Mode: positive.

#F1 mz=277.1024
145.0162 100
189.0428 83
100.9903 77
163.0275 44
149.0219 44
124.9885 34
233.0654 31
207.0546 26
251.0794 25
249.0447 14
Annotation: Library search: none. No confident formula. tR 36 s.

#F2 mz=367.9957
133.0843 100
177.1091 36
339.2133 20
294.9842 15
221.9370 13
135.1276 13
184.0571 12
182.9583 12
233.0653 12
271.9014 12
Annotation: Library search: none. No confident formula. Neutral losses: C6H10O4 to 221.9370. tR 177 s.

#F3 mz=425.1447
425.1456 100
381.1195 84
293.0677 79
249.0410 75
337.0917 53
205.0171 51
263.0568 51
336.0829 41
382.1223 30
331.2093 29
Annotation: Reads as iron adduct ion (FeC17H32NO6Na+). Estimated probability 0.68. tR 182 s.

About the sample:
Organism: Homo sapiens
Mass spectrometer: maXis
Material: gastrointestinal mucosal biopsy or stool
Method: aqueous extract, maXis
Study: Human dataset
